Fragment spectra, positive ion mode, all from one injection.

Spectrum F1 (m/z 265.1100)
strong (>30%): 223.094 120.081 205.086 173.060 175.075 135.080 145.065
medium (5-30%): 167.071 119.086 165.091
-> Small ions: 120.081 C8H10N+, 119.086 C9H11+. Elutes at 1.4 min.

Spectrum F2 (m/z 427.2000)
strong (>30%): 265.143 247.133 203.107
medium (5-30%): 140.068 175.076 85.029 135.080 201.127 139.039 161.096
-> Small ions: 85.029 C4H5O2+. Elutes at 1.5 min.

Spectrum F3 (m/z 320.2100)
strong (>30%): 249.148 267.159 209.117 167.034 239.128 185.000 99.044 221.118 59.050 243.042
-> Small ions: 59.050 C3H7O+. Elutes at 1.6 min.

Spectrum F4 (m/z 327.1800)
strong (>30%): 267.156 327.178 [C17H27O6+ precursor] 89.060 [C4H9O2+]
medium (5-30%): 133.086 [C6H13O3+] 117.091 [C6H13O2+] 189.091 268.160 73.065 [C4H9O+] 99.044 [C5H7O2+] 123.080 [C8H11O+]
-> C17H27O6+; most likely C17H26O6 as [M+H]+. No structure assigned. Confidence 0.77. Elutes at 2.0 min.

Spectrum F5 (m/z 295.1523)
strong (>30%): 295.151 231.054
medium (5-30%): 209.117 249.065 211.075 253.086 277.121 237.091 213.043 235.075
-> Tentative composition C14H24NaO5+. This scan alone may not settle the call. Much of the strong signal is not assigned to this ion. Elutes at 2.0 min.

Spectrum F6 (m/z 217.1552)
strong (>30%): 217.155 [C10H21N2O3+ precursor] 139.112 [C9H15O+] 95.086 [C7H11+] 113.096 [C7H13O+] 61.040 157.122 [C9H17O2+] 181.134 [C10H17N2O+] 142.123 [C8H16NO+] 156.138 [C9H18NO+]
medium (5-30%): 85.040 [C3H5N2O+]
-> C10H21N2O3+; most likely C10H20N2O3 as [M+H]+. No structure assigned. Confidence 0.78. Elutes at 2.2 min.

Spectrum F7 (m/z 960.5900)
strong (>30%): 89.060 [C4H9O2+] 133.086 [C6H13O3+]
medium (5-30%): 87.044 [C4H7O2+] 177.112 [C8H17O4+] 131.070 [C6H11O3+]
weak (<5%): 73.065 447.347 90.063 117.091 175.096
-> [M+NH4]+ of C42H86O22, probably OCCOCCOCCOCCOCCOCCOCCOCCOCCOCCOCCOCCOCCOCCOCCOCCOCCOCCOCCOCCOCCO. Confidence 0.77. Elutes at 2.4 min.
Chance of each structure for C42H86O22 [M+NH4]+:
  77% OCCOCCOCCOCCOCCOCCOCCOCCOCCOCCOCCOCCOCCOCCOCCOCCOCCOCCOCCOCCOCCO
  23% other

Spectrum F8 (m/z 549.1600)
strong (>30%): 89.060 [C4H9O2+] 549.158 [C24H30NaO13+ precursor] 133.086 [C6H13O3+]
medium (5-30%): 87.044 [C4H7O2+] 181.050 [C9H9O4+] 90.063 177.112 [C8H17O4+]
weak (<5%): 73.029 [C3H5O2+] 131.070 220.035
-> C24H30NaO13+; most likely C24H30O13 as [M+Na]+. No structure assigned. Confidence 0.78. Elutes at 2.4 min.

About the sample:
Species: Homo sapiens
Instrument: Q Exactive
Sample metadata: time: day 7; material: oral cavity swab; extract: ethanol-water (9:1); method: C18 reverse phase, positive ESI, Q Exactive
Tags: SEED, untargeted metabolomics, fecal
Repository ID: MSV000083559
